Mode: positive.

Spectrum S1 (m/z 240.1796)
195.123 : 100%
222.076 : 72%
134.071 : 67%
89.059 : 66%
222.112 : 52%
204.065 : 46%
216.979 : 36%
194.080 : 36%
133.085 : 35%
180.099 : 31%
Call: Tentative composition C10H26NO5+. RT 67 s.

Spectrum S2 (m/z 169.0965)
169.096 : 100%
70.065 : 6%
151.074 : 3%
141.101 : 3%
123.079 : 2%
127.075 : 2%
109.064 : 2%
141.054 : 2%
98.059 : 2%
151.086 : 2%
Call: Likely formula C8H12N2O2 ([M+H]+, ion C8H13N2O2+). Estimated probability 0.85. RT 68 s.
Ranked candidates for C8H12N2O2 [M+H]+: Cyclo(-Ala-Pro), CC1N=C(O)C2CCCN2C1=O: 0.47; something else: 0.53
Assigned peaks: 169.096 = precursor; 151.086 = C8H11N2O+ (H2O lost); 141.101 = C7H13N2O+ (CO lost); 127.075 = C7H11O2+ (CH2N2 lost); 109.064 = C7H9O+ (CH4N2O lost); 98.059 = C5H8NO+ (C3H5NO lost); 70.065 = C4H8N+ (C4H5NO2 lost)

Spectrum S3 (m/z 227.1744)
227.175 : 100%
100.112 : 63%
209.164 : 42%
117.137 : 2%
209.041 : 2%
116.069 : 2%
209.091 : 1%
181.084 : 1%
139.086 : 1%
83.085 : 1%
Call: [M+H]+ of C12H22N2O2; best candidate, uncertain: 1,8-diazacyclotetradecane-2,7-dione, O=C1CCCCC(=O)NCCCCCCN1. Estimated probability 0.63. RT 68 s.
Ranked candidates for C12H22N2O2 [M+H]+: 1,8-diazacyclotetradecane-2,7-dione, O=C1CCCCC(=O)NCCCCCCN1: 0.63; something else: 0.37
Assigned peaks: 227.175 = precursor; 209.164 = C12H21N2O+ (H2O lost); 100.112 = C6H14N+

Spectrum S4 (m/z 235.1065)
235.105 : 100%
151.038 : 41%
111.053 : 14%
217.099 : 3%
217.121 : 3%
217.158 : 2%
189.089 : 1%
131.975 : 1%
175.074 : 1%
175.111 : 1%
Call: Likely formula C12H14N2O3 ([M+H]+, ion C12H15N2O3+). This scan alone may not settle the call. Estimated probability 0.80. RT 70 s.
Assigned peaks: 235.105 = precursor; 151.038 = C8H7O3+ (C4H8N2 lost)

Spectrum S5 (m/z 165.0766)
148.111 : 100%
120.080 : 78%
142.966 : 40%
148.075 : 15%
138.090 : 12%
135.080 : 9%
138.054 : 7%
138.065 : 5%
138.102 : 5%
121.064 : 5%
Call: Low-mass fragments fit 138.054 C7H8NO2+, 135.080 C9H11O+, 120.080 C8H10N+. RT 74 s.

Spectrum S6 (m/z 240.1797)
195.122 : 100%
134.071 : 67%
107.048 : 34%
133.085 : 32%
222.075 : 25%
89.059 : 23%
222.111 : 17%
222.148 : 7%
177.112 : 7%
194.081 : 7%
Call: Likely formula C10H22O5 ([M+NH4]+, ion C10H26NO5+). Likely class: Organooxygen compounds. This scan alone may not settle the call. Estimated probability 0.88. RT 78 s.
Ranked candidates for C10H22O5 [M+NH4]+: 3,6,9,12-Tetraoxatetradecan-1-ol, CCOCCOCCOCCOCCO: 0.39; something else: 0.61
Assigned peaks: 195.122 = C8H19O5+ (C2H7N lost); 177.112 = C8H17O4+ (C2H9NO lost); 107.048 = C7H7O+; 89.059 = C4H9O2+

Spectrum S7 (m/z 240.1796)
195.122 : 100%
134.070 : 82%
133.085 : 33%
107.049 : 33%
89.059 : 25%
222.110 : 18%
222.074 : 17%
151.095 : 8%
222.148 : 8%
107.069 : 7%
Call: Likely formula C10H22O5 ([M+NH4]+, ion C10H26NO5+). This scan alone may not settle the call. Estimated probability 0.88. RT 80 s.
Ranked candidates for C10H22O5 [M+NH4]+: 3,6,9,12-Tetraoxatetradecan-1-ol, CCOCCOCCOCCOCCO: 0.39; something else: 0.61
Assigned peaks: 195.122 = C8H19O5+ (C2H7N lost); 151.095 = C6H15O4+ (C4H11NO lost); 107.069 = C4H11O3+; 107.049 = C7H7O+; 89.059 = C4H9O2+

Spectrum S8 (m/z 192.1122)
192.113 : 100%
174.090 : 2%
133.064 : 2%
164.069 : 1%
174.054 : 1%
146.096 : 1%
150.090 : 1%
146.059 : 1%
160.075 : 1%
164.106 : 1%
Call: Composition C10H14N3O+; not identified further. This ion alone may not settle the call. RT 84 s.

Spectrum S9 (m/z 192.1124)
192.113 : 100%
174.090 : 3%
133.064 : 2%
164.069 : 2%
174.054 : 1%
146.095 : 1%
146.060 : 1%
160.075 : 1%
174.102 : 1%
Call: Composition C10H14N3O+; not identified further. This ion alone may not settle the call. RT 86 s.

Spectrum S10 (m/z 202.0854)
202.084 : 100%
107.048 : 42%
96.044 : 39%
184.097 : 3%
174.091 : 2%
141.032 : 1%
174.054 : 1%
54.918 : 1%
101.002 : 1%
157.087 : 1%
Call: Tentative composition C12H12NO2+. Estimated probability 0.83. RT 88 s.
Ranked candidates for C12H11NO2 [M+H]+: 1-[(4-hydroxyphenyl)methyl]pyrrole-2-carbaldehyde, O=Cc1cccn1Cc1ccc(O)cc1: 0.10; 4-(pyridin-3-yloxymethyl)phenol, Oc1ccc(COc2cccnc2)cc1: 0.10; 1-[(4-hydroxyphenyl)methyl]pyridin-4-one, O=c1ccn(Cc2ccc(O)cc2)cc1: 0.03; something else: 0.77
Assigned peaks: 202.084 = precursor; 174.091 = C11H12NO+ (CO lost); 107.048 = C7H7O+ (C5H5NO lost); 96.044 = C5H6NO+

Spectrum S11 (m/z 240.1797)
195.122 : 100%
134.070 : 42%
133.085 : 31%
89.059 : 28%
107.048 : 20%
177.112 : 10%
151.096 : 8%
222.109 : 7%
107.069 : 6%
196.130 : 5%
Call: Likely formula C10H22O5 ([M+NH4]+, ion C10H26NO5+). Likely class: Organooxygen compounds. This scan alone may not settle the call. Estimated probability 0.88. RT 92 s.
Ranked candidates for C10H22O5 [M+NH4]+: 3,6,9,12-Tetraoxatetradecan-1-ol, CCOCCOCCOCCOCCO: 0.39; something else: 0.61
Assigned peaks: 195.122 = C8H19O5+ (C2H7N lost); 177.112 = C8H17O4+ (C2H9NO lost); 151.096 = C6H15O4+ (C4H11NO lost); 107.069 = C4H11O3+; 107.048 = C7H7O+; 89.059 = C4H9O2+

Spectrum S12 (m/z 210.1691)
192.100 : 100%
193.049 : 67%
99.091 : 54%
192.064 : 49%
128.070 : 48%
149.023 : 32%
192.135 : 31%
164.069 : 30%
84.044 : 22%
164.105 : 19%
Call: Low-mass fragments fit 99.091 C5H11N2+. RT 101 s.

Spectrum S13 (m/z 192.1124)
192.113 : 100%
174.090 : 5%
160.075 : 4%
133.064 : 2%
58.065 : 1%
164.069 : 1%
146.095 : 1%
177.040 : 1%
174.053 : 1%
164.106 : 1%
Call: Low-mass fragments fit 58.065 C3H8N+. RT 102 s.

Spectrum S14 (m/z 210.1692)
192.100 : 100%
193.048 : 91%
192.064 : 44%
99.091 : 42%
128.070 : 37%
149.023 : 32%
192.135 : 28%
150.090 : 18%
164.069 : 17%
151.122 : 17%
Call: Tentative composition C9H24NO4+. This ion alone may not settle the call. RT 103 s.

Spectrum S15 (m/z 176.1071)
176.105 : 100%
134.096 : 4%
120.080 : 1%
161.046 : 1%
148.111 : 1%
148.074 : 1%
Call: Losses from the precursor: CO to 148.111, C2H2O to 134.096. Low-mass fragments fit 148.111 C10H14N+, 134.096 C9H12N+, 120.080 C8H10N+. RT 105 s.

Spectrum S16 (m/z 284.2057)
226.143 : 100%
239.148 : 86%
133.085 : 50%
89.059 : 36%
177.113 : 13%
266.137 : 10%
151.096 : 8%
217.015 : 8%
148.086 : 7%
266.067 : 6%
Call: Tentative composition C12H30NO6+. Estimated probability 0.52. RT 107 s.
Ranked candidates for C12H26O6 [M+NH4]+: 3,6,9,12,15-Pentaoxaheptadecan-1-ol, CCOCCOCCOCCOCCOCCO: 0.15; something else: 0.85
Assigned peaks: 239.148 = C10H23O6+ (C2H7N lost); 151.096 = C6H15O4+; 133.085 = C6H13O3+; 89.059 = C4H9O2+

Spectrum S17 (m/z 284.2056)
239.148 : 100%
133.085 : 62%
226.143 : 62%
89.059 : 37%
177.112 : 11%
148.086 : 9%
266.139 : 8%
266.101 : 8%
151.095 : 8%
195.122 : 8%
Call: Tentative composition C12H30NO6+. Estimated probability 0.52. RT 109 s.
Ranked candidates for C12H26O6 [M+NH4]+: 3,6,9,12,15-Pentaoxaheptadecan-1-ol, CCOCCOCCOCCOCCOCCO: 0.15; something else: 0.85
Assigned peaks: 239.148 = C10H23O6+ (C2H7N lost); 195.122 = C8H19O5+ (C4H11NO lost); 151.095 = C6H15O4+; 133.085 = C6H13O3+; 89.059 = C4H9O2+

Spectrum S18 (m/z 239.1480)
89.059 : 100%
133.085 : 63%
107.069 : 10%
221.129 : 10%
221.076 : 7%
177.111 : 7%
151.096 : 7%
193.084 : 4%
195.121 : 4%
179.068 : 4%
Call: Candidate ion formulas, none certain: C10H23O6+, score 0.85. Top candidate: [M+H]+ of C10H22O6. Assuming C10H23O6+: peaks explained: 177.111 C8H17O4+, 151.096 C6H15O4+, 133.085 C6H13O3+, 107.069 C4H11O3+, 89.059 C4H9O2+. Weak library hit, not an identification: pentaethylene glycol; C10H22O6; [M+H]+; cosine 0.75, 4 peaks. RT 109 s.

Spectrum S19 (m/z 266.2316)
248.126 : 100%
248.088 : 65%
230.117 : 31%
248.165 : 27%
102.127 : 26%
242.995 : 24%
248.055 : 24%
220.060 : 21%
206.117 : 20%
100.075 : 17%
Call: Low-mass fragments fit 102.127 C6H16N+. RT 115 s.

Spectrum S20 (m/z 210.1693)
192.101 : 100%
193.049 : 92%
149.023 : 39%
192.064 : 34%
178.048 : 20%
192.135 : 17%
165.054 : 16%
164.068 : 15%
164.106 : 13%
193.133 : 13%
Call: No annotation. RT 116 s.

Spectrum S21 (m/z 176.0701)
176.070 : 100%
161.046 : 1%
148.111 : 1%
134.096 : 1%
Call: Composition C10H10NO2+; not identified further. This scan alone may not settle the call. RT 118 s.

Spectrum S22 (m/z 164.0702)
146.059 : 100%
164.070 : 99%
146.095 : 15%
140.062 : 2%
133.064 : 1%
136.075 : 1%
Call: Tentative composition C9H10NO2+. Estimated probability 0.85. RT 123 s.
Ranked candidates for C9H9NO2 [M+H]+: 3-hydroxy-3-methyloxindole, CC1(O)C(=O)Nc2ccccc21: 0.28; something else: 0.72
Assigned peaks: 164.070 = precursor; 146.059 = C9H8NO+ (H2O lost)

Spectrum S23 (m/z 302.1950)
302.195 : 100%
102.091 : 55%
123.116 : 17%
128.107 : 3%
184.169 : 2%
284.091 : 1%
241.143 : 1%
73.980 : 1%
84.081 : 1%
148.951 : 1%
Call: [M+H]+ of C15H27NO5; best candidate, uncertain: CC1(C)CC(OC(=O)CCC(=O)O)CC(C)(C)N1CCO. Estimated probability 0.64. RT 124 s.
Ranked candidates for C15H27NO5 [M+H]+: CC1(C)CC(OC(=O)CCC(=O)O)CC(C)(C)N1CCO: 0.64; CC1(C)CC(O)CC(C)(C)N1CCOC(=O)CCC(=O)O: 0.05; CCON1C(C)(C)CC(OC(=O)CCC(=O)O)CC1(C)C: 0.04; CC(O)N1C(C)(C)CC(OC(=O)CCC(=O)O)CC1(C)C: 0.03; something else: 0.24
Assigned peaks: 302.195 = precursor; 128.107 = C7H14NO+; 123.116 = C9H15+; 102.091 = C5H12NO+

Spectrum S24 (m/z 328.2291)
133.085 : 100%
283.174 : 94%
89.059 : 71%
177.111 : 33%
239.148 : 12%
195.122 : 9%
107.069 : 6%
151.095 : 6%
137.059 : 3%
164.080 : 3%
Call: Low-mass fragments fit 89.059 C4H9O2+. RT 141 s.

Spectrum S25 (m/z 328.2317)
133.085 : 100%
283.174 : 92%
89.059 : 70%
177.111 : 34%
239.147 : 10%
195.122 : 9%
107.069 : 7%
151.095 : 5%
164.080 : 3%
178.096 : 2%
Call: [M+NH4]+ of C14H30O7; best candidate, uncertain: CCOCCOCCOCCOCCOCCOCCO. Estimated probability 0.62. RT 142 s.
Ranked candidates for C14H30O7 [M+NH4]+: CCOCCOCCOCCOCCOCCOCCO: 0.62; something else: 0.38
Assigned peaks: 283.174 = C12H27O7+ (C2H7N lost); 239.147 = C10H23O6+ (C4H11NO lost); 195.122 = C8H19O5+; 177.111 = C8H17O4+; 151.095 = C6H15O4+; 133.085 = C6H13O3+; 107.069 = C4H11O3+; 89.059 = C4H9O2+

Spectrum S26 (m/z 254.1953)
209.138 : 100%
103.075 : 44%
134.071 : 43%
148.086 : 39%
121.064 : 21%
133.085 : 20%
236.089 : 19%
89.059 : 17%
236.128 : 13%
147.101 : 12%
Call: Likely formula C11H24O5 ([M+NH4]+, ion C11H28NO5+). This scan alone may not settle the call. Estimated probability 0.77. RT 143 s.
Ranked candidates for C11H24O5 [M+NH4]+: 1-[2-[2-(2-ethoxyethoxy)ethoxy]ethoxy]-2-methoxyethane, CCOCCOCCOCCOCCOC: 0.11; something else: 0.89
Assigned peaks: 209.138 = C9H21O5+ (C2H7N lost); 133.085 = C6H13O3+; 121.064 = C8H9O+; 103.075 = C5H11O2+; 89.059 = C4H9O2+

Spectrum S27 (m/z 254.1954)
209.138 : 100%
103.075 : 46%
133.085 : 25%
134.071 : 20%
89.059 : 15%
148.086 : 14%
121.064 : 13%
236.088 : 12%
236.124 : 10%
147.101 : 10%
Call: Likely formula C11H24O5 ([M+NH4]+, ion C11H28NO5+). Estimated probability 0.81. RT 144 s.
Ranked candidates for C11H24O5 [M+NH4]+: 1-[2-[2-(2-ethoxyethoxy)ethoxy]ethoxy]-2-methoxyethane, CCOCCOCCOCCOCCOC: 0.15; something else: 0.85
Assigned peaks: 209.138 = C9H21O5+ (C2H7N lost); 133.085 = C6H13O3+; 121.064 = C8H9O+; 103.075 = C5H11O2+; 89.059 = C4H9O2+

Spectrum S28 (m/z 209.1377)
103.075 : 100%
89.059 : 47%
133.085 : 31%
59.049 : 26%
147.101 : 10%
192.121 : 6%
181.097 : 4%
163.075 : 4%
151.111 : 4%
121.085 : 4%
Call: [M+H]+ of C9H20O5, probably COCCOCCOCCOCCO. Likely class: Organooxygen compounds. Estimated probability 0.81. RT 144 s.
Ranked candidates for C9H20O5 [M+H]+: COCCOCCOCCOCCO: 0.81; something else: 0.19
Assigned peaks: 147.101 = C7H15O3+ from *CCOCCOCCOC; 133.085 = C6H13O3+ (C3H8O2 lost); 103.075 = C5H11O2+ from *CCOCCOC; 89.059 = C4H9O2+; 59.049 = C3H7O+

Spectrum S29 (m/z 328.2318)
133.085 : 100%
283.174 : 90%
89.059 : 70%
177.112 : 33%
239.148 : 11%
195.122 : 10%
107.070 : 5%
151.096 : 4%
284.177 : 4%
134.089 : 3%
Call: [M+NH4]+ of C14H30O7; best candidate, uncertain: CCOCCOCCOCCOCCOCCOCCO. Estimated probability 0.63. RT 156 s.
Ranked candidates for C14H30O7 [M+NH4]+: CCOCCOCCOCCOCCOCCOCCO: 0.63; something else: 0.37
Assigned peaks: 283.174 = C12H27O7+ (C2H7N lost); 239.148 = C10H23O6+ (C4H11NO lost); 195.122 = C8H19O5+; 177.112 = C8H17O4+; 151.096 = C6H15O4+; 133.085 = C6H13O3+; 107.070 = C4H11O3+; 89.059 = C4H9O2+

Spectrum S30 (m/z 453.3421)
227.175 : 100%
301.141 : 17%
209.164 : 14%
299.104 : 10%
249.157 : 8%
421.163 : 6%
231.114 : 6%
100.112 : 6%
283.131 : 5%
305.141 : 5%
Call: Tentative composition C24H45N4O4+. This scan alone may not settle the call. Estimated probability 0.68. RT 156 s.
Assigned peaks: 227.175 = C12H23N2O2+; 209.164 = C12H21N2O+; 100.112 = C6H14N+

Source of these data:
Source given for the study: environmental samples
Mass spectrometer: LTQ Orbitrap Elite
Material: sea spray aerosol on filter
Data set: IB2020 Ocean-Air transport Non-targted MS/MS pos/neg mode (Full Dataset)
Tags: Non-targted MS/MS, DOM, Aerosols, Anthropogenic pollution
